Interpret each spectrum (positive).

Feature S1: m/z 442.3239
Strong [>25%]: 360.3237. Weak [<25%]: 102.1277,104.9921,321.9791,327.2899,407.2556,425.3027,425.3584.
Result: Candidate ion formulas, none certain: C23H44N3O5+, score 0.09. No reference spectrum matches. Observed at 4.5 min.

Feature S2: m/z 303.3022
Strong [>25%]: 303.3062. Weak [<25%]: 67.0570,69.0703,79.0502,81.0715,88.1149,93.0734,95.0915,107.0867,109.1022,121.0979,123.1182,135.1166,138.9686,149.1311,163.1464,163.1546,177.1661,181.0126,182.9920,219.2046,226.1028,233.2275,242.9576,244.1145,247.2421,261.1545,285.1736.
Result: Ion formula C22H39+; adduct and structure open. May be an in-source fragment. Observed at 4.5 min.

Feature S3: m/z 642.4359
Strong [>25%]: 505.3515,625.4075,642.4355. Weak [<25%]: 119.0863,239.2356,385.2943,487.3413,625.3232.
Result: Candidate ion formulas, none certain: C38H60NO7+, score 0.53. Assuming C38H60NO7+: assigned ions: 625.4075 C38H57O7+, 505.3515 C30H49O6+, 487.3413 C30H47O5+, 385.2943 C22H41O5+, 239.2356 C16H31O+, 119.0863 C9H11+. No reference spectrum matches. Observed at 4.6 min.

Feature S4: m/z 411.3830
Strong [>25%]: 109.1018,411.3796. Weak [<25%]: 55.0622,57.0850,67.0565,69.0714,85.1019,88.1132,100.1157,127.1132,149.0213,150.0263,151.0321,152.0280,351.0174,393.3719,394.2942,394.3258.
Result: Small ions: 109.1018 C8H13+, 88.1132 C5H14N+, 85.1019 C6H13+. Formula: undetermined. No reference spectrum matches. Observed at 4.6 min.

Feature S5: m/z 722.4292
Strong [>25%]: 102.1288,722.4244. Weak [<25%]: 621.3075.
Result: Small ions: 102.1288 C6H16N+. Candidate ion formulas, none certain: C35H64NO14+, score 0.13. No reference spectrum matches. Observed at 4.6 min.

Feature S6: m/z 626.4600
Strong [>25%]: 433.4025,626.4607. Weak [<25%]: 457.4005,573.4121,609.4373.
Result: Likely formula C35H60O8 ([M+NH4]+, ion C35H64NO8+). (p = 0.82). Observed at 4.6 min.
Assigned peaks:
433.4025 = C29H53O2+
573.4121 = C35H57O6+
609.4373 = C35H61O8+
626.4607 = C35H64NO8+ (precursor)
Ranked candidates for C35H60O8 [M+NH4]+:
CCCCCCCCCCCCCCCCCCCCCCCc1cc(O)cc(OC2OC(C(=O)O)C(O)C(O)C2O)c1 (in silico): 0.14
CCCCCCCCCCCCCCCCCCCCCc1cc(OC)c(C)c(OC2OC(C(=O)O)C(O)C(O)C2O)c1 (in silico): 0.03
something else: 0.83

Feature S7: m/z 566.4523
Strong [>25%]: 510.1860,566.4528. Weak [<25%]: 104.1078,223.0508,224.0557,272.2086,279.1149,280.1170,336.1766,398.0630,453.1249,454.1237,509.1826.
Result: Best ion formula, uncertain: C30H65NO6P+. Observed at 4.7 min.

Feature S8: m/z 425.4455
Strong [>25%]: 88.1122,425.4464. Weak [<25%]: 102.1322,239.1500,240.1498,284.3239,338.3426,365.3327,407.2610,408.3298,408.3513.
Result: Small ions: 88.1122 C5H14N+. Candidate ion formulas, none certain: C27H57N2O+, score 0.16. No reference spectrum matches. Observed at 4.8 min.

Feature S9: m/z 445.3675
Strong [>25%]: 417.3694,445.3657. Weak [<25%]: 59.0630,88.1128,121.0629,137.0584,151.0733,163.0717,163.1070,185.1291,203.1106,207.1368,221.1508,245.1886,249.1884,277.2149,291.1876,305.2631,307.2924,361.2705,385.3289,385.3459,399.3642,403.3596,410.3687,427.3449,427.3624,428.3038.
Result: Ion formula C29H49O3+; adduct and structure open. A better scan would help confirm this. Observed at 4.9 min.

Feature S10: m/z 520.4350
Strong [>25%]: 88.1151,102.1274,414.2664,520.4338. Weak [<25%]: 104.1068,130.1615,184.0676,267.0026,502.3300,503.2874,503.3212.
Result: Small ions: 104.1068 C5H14NO+, 102.1274 C6H16N+. Formula: undetermined. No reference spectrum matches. Observed at 4.9 min.

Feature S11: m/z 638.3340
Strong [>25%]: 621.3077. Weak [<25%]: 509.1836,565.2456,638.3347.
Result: Best ion formula, uncertain: C33H54NO7P2+. (p = 0.59). Observed at 4.9 min.
Assigned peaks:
509.1836 = C25H35O7P2+
565.2456 = C29H43O7P2+
621.3077 = C33H51O7P2+
638.3347 = C33H54NO7P2+ (precursor)
Ranked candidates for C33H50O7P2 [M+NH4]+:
CC(C)(C)c1ccc(OP2OCC3(CO2)COP(=O)(Oc2ccc(C(C)(C)C)cc2C(C)(C)C)OC3)c(C(C)(C)C)c1: 0.39
something else: 0.61

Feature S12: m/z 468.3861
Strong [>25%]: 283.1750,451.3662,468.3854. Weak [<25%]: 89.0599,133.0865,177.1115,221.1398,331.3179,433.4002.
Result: Small ions: 133.0865 C6H13O3+, 89.0599 C4H9O2+. Possible markers: 133.0865 (polyethylene glycol unit), 89.0599 (polyethylene glycol unit). Formula: undetermined. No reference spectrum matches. Observed at 4.9 min.

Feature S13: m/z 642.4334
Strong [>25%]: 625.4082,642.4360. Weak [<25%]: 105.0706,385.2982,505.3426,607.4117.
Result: Best ion formula, uncertain: C38H60NO7+. (p = 0.51). Observed at 5.0 min.
Assigned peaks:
105.0706 = C8H9+
505.3426 = C29H47NO6+•
625.4082 = C38H57O7+
642.4360 = C38H60NO7+ (precursor)
Ranked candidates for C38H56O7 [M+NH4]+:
CCCCCCCCCCCCCCCC(=O)OCC(O)C1OC(c2ccc(C)cc2)OC2COC(c3ccc(C)cc3)OC21 (in silico): 0.10
something else: 0.90

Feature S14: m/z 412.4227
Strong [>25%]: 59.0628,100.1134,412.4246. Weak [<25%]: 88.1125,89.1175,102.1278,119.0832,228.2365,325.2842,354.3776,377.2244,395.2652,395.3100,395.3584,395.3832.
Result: Small ions: 102.1278 C6H16N+, 88.1125 C5H14N+. Formula: undetermined. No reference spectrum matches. Observed at 5.0 min.

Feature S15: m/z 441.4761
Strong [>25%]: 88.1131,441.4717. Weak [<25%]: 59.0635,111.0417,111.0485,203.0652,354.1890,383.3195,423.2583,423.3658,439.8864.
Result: Small ions: 88.1131 C5H14N+. Candidate ion formulas, none certain: C28H61N2O+, score 0.08. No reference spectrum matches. Observed at 5.1 min.

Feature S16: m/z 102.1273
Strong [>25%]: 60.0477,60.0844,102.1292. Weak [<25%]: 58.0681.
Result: Best ion formula, uncertain: C6H16N+. Observed at 5.1 min.

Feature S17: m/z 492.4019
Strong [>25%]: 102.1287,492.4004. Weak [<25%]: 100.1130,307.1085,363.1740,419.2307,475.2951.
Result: Small ions: 102.1287 C6H16N+. Candidate ion formulas, none certain: C30H54NO4+, score 0.44. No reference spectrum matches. Observed at 5.1 min.

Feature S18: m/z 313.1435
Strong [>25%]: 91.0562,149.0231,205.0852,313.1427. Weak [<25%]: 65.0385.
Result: [M+H]+ of C19H20O4; probably Benzyl butyl phthalate, CCCCOC(=O)c1ccccc1C(=O)OCc1ccccc1 or a near isomer. Likely class: Benzene and substituted derivatives. (p = 0.81). Observed at 5.1 min.
Assigned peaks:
65.0385 = C5H5+
149.0231 = C8H5O3+
205.0852 = C12H13O3+
313.1427 = C19H21O4+ (precursor)
Ranked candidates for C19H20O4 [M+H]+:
Benzyl butyl phthalate, CCCCOC(=O)c1ccccc1C(=O)OCc1ccccc1: 0.45
something else: 0.55

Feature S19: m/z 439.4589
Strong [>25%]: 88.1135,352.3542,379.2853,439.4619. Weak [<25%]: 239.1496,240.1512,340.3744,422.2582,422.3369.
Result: Best ion formula, uncertain: C28H59N2O+. A better scan would help confirm this. Observed at 5.1 min.

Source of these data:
Source: Rattus norvegicus
Study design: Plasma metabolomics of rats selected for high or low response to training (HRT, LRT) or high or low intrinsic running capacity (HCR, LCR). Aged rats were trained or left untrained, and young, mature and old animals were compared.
Treatment: untrained control
Method: RP LC-QTOF
Time: 4 week of age
Material: plasma
Strain: low capacity runner (LCR)
Sex: Male
Study: Metabolomics Workbench ST000759 - GNPS - Age and exercise effect on metabolomics in rats
Tags: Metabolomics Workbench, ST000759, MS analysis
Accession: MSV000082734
